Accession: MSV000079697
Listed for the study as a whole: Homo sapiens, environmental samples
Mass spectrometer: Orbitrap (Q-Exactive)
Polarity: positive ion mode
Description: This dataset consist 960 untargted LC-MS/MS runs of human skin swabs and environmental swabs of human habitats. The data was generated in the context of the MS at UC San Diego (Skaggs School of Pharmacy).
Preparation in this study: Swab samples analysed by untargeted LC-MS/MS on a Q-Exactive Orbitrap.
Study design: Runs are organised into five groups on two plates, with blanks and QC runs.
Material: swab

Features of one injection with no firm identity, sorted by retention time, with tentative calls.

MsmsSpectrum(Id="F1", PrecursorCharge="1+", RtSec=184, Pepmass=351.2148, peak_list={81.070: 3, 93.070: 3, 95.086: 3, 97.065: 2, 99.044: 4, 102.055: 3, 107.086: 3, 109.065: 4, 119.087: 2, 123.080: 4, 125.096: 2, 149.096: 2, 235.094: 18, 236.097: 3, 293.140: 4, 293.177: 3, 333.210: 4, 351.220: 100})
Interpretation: Small ions: 109.065 C7H9O+, 107.086 C8H11+, 102.055 C4H8NO2+, 99.044 C5H7O2+, 97.065 C6H9O+, 95.086 C7H11+, 93.070 C7H9+, 81.070 C6H9+.

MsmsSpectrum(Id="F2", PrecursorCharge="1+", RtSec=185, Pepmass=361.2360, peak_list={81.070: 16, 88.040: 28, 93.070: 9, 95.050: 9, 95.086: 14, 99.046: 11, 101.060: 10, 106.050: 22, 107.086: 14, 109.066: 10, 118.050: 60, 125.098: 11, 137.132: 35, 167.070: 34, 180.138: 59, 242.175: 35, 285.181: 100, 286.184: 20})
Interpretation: Ion formula probably C22H33O4+. Another ion of the same compound would help confirm this. Much of the strong signal is not assigned to this ion.

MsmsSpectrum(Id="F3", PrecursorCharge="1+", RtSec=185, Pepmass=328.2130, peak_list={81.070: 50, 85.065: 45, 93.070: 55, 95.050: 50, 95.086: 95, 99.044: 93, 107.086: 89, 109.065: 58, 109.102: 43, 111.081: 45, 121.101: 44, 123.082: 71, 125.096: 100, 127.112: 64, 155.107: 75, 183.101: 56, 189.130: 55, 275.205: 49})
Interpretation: Ion formula probably C17H30NO5+. Possibly formed in the source.
Annotated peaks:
  81.070 C6H9+
  85.065 C5H9O+
  93.070 C7H9+
  95.050 C6H7O+
  95.086 C7H11+
  99.044 C5H7O2+
  107.086 C8H11+
  109.065 C7H9O+
  109.102 C8H13+
  111.081 C7H11O+
  121.101 C9H13+
  127.112 C8H15O+
  155.107 C9H15O2+
  183.101 C10H15O3+

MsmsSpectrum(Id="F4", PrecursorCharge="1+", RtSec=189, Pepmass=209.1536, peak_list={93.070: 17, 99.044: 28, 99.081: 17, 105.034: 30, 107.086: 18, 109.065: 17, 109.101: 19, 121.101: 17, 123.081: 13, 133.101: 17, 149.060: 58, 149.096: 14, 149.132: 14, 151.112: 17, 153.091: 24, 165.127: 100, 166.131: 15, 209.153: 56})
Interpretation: C13H21O2+; most likely C13H20O2 as [M+H]+. No structure assigned.
Annotated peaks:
  93.070 C7H9+
  99.044 C5H7O2+
  99.081 C6H11O+
  105.034 C7H5O+
  107.086 C8H11+
  109.065 C7H9O+
  109.101 C8H13+
  121.101 C9H13+ (loss of C4H8O2)
  133.101 C10H13+ (loss of C3H8O2)
  149.096 C10H13O+ (loss of C3H8O)
  149.132 C11H17+ (loss of C2H4O2)
  151.112 C10H15O+ (loss of C3H6O)
  153.091 C9H13O2+ (loss of C4H8)
  165.127 C11H17O+ (loss of C2H4O)
  209.153 C13H21O2+ (precursor)

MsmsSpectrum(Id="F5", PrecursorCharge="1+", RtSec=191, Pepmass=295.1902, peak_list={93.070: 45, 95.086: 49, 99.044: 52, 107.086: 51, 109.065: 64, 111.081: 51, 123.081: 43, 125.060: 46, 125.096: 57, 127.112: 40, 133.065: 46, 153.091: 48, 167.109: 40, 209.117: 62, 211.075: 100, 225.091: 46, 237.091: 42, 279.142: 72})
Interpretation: C17H27O4+; most likely C17H26O4 as [M+H]+. No structure assigned.
Annotated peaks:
  93.070 C7H9+
  95.086 C7H11+
  99.044 C5H7O2+
  107.086 C8H11+
  109.065 C7H9O+
  111.081 C7H11O+
  125.060 C7H9O2+
  127.112 C8H15O+
  133.065 C9H9O+
  153.091 C9H13O2+
  209.117 C12H17O3+ (loss of C5H10O)

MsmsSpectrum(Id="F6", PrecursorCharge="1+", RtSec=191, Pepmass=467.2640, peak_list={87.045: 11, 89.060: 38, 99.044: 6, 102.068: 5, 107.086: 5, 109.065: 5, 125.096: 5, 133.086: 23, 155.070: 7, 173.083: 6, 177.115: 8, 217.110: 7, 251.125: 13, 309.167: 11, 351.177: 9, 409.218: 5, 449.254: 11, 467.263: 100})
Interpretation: Ion formula probably C23H40NaO8+. This scan alone may not settle the call.
Annotated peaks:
  87.045 C4H7O2+
  89.060 C4H9O2+
  99.044 C5H7O2+
  107.086 C8H11+
  109.065 C7H9O+
  133.086 C6H13O3+
  155.070 C8H11O3+
  251.125 C12H20NaO4+
  309.167 C15H26NaO5+
  351.177 C17H28NaO6+
  449.254 C23H38NaO7+ (loss of H2O)
  467.263 C23H40NaO8+ (precursor)

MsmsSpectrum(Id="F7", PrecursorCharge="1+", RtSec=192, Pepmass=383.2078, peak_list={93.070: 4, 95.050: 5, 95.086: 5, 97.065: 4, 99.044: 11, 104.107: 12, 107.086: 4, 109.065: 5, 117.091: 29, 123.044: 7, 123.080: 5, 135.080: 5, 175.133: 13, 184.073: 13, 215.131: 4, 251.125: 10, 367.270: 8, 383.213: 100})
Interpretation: Small ions: 117.091 C6H13O2+, 109.065 C7H9O+, 107.086 C8H11+, 104.107 C5H14NO+, 99.044 C5H7O2+, 97.065 C6H9O+, 95.086 C7H11+, 95.050 C6H7O+, 93.070 C7H9+.

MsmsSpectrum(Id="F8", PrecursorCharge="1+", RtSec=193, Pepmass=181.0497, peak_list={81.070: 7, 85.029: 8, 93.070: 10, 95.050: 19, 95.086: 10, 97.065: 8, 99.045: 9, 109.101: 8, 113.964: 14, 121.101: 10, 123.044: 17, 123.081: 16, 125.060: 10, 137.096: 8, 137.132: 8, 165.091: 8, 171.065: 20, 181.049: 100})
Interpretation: Composition C9H9O4+; not identified further. Possibly formed in the source.

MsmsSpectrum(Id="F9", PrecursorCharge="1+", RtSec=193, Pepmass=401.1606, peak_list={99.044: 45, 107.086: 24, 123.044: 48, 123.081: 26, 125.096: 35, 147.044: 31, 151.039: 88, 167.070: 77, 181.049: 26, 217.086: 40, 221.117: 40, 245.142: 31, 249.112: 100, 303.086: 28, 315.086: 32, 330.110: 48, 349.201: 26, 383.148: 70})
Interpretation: Ion formula probably C22H25O7+. This scan alone may not settle the call.
Annotated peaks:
  99.044 C5H7O2+
  107.086 C8H11+
  123.044 C7H7O2+
  147.044 C9H7O2+
  151.039 C8H7O3+
  167.070 C9H11O3+
  181.049 C9H9O4+
  217.086 C13H13O3+
  221.117 C13H17O3+
  249.112 C14H17O4+
  303.086 C16H15O6+ (loss of C6H10O)
  315.086 C17H15O6+ (loss of C5H10O)
  330.110 C18H18O6+•
  383.148 C22H23O6+ (loss of H2O)

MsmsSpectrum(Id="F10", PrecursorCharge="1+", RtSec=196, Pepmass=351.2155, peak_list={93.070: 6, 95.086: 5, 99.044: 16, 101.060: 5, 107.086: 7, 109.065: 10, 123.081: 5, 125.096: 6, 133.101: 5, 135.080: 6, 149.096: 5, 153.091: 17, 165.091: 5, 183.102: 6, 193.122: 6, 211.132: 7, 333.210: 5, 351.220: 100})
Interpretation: Ranked ion formulas (unconfirmed): C20H31O5+ (score 0.75, explains 95%). Assuming C20H31O5+: peaks explained: 211.132 C12H19O3+, 193.122 C12H17O2+, 183.102 C10H15O3+, 165.091 C10H13O2+, 153.091 C9H13O2+, 149.096 C10H13O+, 133.101 C10H13+, 109.065 C7H9O+, 107.086 C8H11+, 101.060 C5H9O2+, 99.044 C5H7O2+, 95.086 C7H11+, 93.070 C7H9+. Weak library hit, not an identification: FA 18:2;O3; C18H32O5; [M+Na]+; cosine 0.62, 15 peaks.

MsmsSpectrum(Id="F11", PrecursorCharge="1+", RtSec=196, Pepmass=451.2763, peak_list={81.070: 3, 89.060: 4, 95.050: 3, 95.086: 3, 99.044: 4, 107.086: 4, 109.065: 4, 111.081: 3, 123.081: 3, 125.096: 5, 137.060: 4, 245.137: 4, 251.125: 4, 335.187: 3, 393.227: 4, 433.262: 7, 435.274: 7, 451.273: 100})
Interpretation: Small ions: 111.081 C7H11O+, 109.065 C7H9O+, 107.086 C8H11+, 99.044 C5H7O2+, 95.086 C7H11+, 95.050 C6H7O+, 89.060 C4H9O2+, 81.070 C6H9+.

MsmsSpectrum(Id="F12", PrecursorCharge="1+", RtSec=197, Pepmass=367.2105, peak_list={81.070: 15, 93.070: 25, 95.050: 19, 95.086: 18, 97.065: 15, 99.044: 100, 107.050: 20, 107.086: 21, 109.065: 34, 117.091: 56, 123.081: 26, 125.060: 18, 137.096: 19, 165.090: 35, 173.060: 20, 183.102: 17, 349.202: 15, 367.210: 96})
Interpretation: Ion formula probably C20H31O6+. This scan alone may not settle the call.
Annotated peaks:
  81.070 C6H9+
  93.070 C7H9+
  95.050 C6H7O+
  95.086 C7H11+
  97.065 C6H9O+
  99.044 C5H7O2+
  107.050 C7H7O+
  107.086 C8H11+
  109.065 C7H9O+
  117.091 C6H13O2+
  125.060 C7H9O2+
  137.096 C9H13O+
  165.090 C10H13O2+
  173.060 C11H9O2+
  183.102 C10H15O3+
  349.202 C20H29O5+ (loss of H2O)
  367.210 C20H31O6+ (precursor)

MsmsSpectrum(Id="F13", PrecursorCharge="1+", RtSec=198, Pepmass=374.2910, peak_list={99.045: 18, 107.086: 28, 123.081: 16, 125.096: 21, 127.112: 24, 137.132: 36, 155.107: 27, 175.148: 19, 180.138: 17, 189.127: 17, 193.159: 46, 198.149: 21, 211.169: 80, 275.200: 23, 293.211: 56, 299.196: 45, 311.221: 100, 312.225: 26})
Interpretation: Ion formula probably C20H40NO5+. This scan alone may not settle the call.
Annotated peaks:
  99.045 C5H7O2+
  107.086 C8H11+
  127.112 C8H15O+
  137.132 C10H17+
  155.107 C9H15O2+
  175.148 C13H19+
  180.138 C11H18NO+
  189.127 C13H17O+
  193.159 C13H21O+
  198.149 C11H20NO2+
  211.169 C13H23O2+
  275.200 C18H27O2+ (loss of C2H13NO3)
  293.211 C18H29O3+ (loss of C2H11NO2)
  311.221 C18H31O4+ (loss of C2H9NO)

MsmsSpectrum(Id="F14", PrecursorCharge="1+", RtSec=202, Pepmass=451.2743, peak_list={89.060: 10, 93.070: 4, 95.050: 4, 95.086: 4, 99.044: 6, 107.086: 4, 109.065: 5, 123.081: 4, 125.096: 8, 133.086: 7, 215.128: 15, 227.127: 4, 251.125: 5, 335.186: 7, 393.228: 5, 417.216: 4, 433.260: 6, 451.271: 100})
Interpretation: Small ions: 109.065 C7H9O+, 107.086 C8H11+, 99.044 C5H7O2+, 95.086 C7H11+, 95.050 C6H7O+, 93.070 C7H9+, 89.060 C4H9O2+.

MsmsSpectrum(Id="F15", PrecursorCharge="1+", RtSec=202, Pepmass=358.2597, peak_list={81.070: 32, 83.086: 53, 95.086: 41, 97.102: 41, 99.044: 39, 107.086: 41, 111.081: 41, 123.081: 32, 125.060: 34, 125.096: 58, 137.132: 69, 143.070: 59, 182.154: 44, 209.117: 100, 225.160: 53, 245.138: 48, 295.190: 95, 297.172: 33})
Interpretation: Ion formula probably C19H36NO5+. This scan alone may not settle the call.
Annotated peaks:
  81.070 C6H9+
  83.086 C6H11+
  95.086 C7H11+
  97.102 C7H13+
  99.044 C5H7O2+
  107.086 C8H11+
  111.081 C7H11O+
  125.060 C7H9O2+
  137.132 C10H17+
  143.070 C7H11O3+
  182.154 C11H20NO+
  245.138 C12H21O5+
  295.190 C17H27O4+ (loss of C2H9NO)

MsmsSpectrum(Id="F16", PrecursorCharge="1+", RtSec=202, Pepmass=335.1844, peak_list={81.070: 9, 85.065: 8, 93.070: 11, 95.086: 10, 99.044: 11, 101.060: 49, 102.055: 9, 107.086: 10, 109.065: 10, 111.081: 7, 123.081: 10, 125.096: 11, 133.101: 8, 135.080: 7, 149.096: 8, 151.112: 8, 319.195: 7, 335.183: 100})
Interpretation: Ion formula probably C17H28NaO5+. This scan alone may not settle the call.
Annotated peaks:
  81.070 C6H9+
  85.065 C5H9O+
  93.070 C7H9+
  95.086 C7H11+
  99.044 C5H7O2+
  101.060 C5H9O2+
  107.086 C8H11+
  109.065 C7H9O+
  111.081 C7H11O+
  133.101 C10H13+
  149.096 C10H13O+
  151.112 C10H15O+
  335.183 C17H28NaO5+ (precursor)

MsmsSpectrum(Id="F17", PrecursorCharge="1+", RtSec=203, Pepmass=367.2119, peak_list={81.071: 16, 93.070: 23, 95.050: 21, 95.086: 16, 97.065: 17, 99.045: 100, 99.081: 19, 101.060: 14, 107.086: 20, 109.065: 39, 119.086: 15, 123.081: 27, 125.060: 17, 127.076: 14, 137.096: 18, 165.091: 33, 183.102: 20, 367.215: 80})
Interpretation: Ranked ion formulas (unconfirmed): C20H31O6+ (score 0.82, explains 96%). Assuming C20H31O6+: main product ions: 183.102 C10H15O3+, 165.091 C10H13O2+, 137.096 C9H13O+, 127.076 C7H11O2+, 125.060 C7H9O2+, 119.086 C9H11+, 109.065 C7H9O+, 107.086 C8H11+, 101.060 C5H9O2+, 99.081 C6H11O+, 99.045 C5H7O2+, 97.065 C6H9O+, 95.086 C7H11+, 95.050 C6H7O+, 93.070 C7H9+, 81.071 C6H9+. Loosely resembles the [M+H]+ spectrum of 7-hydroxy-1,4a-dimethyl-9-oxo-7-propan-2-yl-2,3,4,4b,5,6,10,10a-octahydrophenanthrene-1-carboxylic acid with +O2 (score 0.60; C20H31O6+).

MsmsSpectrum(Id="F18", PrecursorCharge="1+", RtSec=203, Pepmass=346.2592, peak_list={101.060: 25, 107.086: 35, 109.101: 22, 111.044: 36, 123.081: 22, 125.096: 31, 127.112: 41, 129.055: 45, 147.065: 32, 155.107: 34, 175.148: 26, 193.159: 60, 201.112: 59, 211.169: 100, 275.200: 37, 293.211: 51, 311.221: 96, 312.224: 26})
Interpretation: C18H36NO5+; most likely C18H32O5 as [M+NH4]+. No structure assigned. This scan alone may not settle the call.
Annotated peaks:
  101.060 C5H9O2+
  107.086 C8H11+
  109.101 C8H13+
  111.044 C6H7O2+
  127.112 C8H15O+
  129.055 C6H9O3+
  147.065 C6H11O4+
  155.107 C9H15O2+
  175.148 C13H19+
  201.112 C10H17O4+
  211.169 C13H23O2+
  275.200 C18H27O2+ (loss of H9NO3)
  293.211 C18H29O3+ (loss of 2 H2O + NH3)
  311.221 C18H31O4+ (loss of H2O + NH3)

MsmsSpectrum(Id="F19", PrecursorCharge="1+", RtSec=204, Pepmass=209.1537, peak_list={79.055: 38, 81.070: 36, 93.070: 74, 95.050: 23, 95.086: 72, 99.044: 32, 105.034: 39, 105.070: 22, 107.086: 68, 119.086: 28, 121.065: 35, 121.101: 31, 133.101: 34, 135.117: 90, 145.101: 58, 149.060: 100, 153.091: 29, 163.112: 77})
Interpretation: Composition C13H21O2+; not identified further.
Annotated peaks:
  79.055 C6H7+
  81.070 C6H9+
  93.070 C7H9+
  95.050 C6H7O+
  95.086 C7H11+
  99.044 C5H7O2+
  105.034 C7H5O+
  105.070 C8H9+
  107.086 C8H11+
  119.086 C9H11+ (loss of C4H10O2)
  121.065 C8H9O+ (loss of C5H12O)
  121.101 C9H13+ (loss of C4H8O2)
  133.101 C10H13+ (loss of C3H8O2)
  135.117 C10H15+ (loss of C3H6O2)
  145.101 C11H13+ (loss of C2H8O2)
  153.091 C9H13O2+ (loss of C4H8)
  163.112 C11H15O+ (loss of C2H6O)

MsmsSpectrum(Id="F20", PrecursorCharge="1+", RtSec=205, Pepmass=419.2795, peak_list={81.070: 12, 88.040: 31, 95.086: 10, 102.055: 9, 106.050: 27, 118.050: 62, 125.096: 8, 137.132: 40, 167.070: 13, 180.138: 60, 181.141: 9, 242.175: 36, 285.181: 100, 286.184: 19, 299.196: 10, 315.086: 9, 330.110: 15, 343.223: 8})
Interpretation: Ion formula probably C25H39O5+. This spectrum alone may not be enough to confirm it. Much of the strong signal is not assigned to this ion.

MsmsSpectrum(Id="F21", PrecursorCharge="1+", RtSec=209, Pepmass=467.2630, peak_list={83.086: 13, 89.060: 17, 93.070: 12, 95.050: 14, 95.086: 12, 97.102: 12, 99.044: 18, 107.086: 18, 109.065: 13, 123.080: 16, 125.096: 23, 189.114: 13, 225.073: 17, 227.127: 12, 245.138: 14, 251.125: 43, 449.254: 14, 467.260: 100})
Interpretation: C23H40NaO8+; most likely C23H40O8 as [M+Na]+. No structure assigned. This scan alone may not settle the call.
Annotated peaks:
  83.086 C6H11+
  89.060 C4H9O2+
  93.070 C7H9+
  95.050 C6H7O+
  95.086 C7H11+
  97.102 C7H13+
  99.044 C5H7O2+
  107.086 C8H11+
  109.065 C7H9O+
  225.073 C9H14NaO5+
  227.127 C12H19O4+
  245.138 C12H21O5+
  251.125 C12H20NaO4+
  449.254 C23H38NaO7+ (loss of H2O)
  467.260 C23H40NaO8+ (precursor)

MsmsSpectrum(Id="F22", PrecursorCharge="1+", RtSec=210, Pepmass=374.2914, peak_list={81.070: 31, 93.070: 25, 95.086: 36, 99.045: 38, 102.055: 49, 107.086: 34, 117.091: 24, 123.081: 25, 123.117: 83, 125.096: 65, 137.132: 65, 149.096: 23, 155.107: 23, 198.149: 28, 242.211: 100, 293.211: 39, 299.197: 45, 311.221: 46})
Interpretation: Ion formula probably C20H40NO5+. This scan alone may not settle the call.
Annotated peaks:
  81.070 C6H9+
  93.070 C7H9+
  95.086 C7H11+
  99.045 C5H7O2+
  107.086 C8H11+
  117.091 C6H13O2+
  123.117 C9H15+
  137.132 C10H17+
  149.096 C10H13O+
  155.107 C9H15O2+
  198.149 C11H20NO2+
  242.211 C14H28NO2+
  293.211 C18H29O3+ (loss of C2H11NO2)
  311.221 C18H31O4+ (loss of C2H9NO)

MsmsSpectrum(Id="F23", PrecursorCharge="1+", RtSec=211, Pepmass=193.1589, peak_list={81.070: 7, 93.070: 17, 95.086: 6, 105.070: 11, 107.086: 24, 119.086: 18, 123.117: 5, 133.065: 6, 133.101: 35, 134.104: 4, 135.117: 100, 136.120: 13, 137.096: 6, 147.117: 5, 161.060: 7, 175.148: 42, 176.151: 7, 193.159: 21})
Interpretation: C13H21O+; most likely C13H20O as [M+H]+. No structure assigned.
Annotated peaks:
  81.070 C6H9+
  93.070 C7H9+
  95.086 C7H11+ (loss of C6H10O)
  105.070 C8H9+ (loss of C5H12O)
  107.086 C8H11+ (loss of C5H10O)
  119.086 C9H11+ (loss of C4H10O)
  123.117 C9H15+ (loss of C4H6O)
  133.101 C10H13+ (loss of C3H8O)
  135.117 C10H15+ (loss of C3H6O)
  137.096 C9H13O+ (loss of C4H8)
  147.117 C11H15+ (loss of C2H6O)
  175.148 C13H19+ (loss of H2O)
  193.159 C13H21O+ (precursor)
Ranked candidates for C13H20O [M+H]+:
  Ionone, CC(=O)C=CC1C(C)=CCCC1(C)C: 0.10
  1-(3-methyl-6-prop-1-en-2-ylcyclohex-2-en-1-yl)propan-2-one, C=C(C)C1CCC(C)=CC1CC(C)=O: 0.05
  pseudoionone, CC(=O)C=CC=C(C)CCC=C(C)C: 0.04
  not listed: 0.81

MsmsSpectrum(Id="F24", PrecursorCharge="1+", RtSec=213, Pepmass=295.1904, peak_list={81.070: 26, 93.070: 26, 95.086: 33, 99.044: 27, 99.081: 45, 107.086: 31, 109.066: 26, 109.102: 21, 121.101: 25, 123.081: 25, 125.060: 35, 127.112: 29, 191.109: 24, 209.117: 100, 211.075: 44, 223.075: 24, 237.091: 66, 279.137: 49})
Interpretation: C17H27O4+; most likely C17H26O4 as [M+H]+. No structure assigned.
Annotated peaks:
  81.070 C6H9+
  93.070 C7H9+
  95.086 C7H11+
  99.044 C5H7O2+
  99.081 C6H11O+
  107.086 C8H11+
  109.102 C8H13+
  121.101 C9H13+
  125.060 C7H9O2+
  127.112 C8H15O+
  209.117 C12H17O3+ (loss of C5H10O)

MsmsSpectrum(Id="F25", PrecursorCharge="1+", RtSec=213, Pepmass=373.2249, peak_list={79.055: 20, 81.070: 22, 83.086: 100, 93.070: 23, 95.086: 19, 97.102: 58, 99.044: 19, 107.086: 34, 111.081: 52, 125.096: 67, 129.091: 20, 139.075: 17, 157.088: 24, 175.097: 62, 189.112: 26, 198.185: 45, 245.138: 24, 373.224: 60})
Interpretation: Small ions: 111.081 C7H11O+, 107.086 C8H11+, 99.044 C5H7O2+, 97.102 C7H13+, 95.086 C7H11+, 93.070 C7H9+, 83.086 C6H11+, 81.070 C6H9+, 79.055 C6H7+.
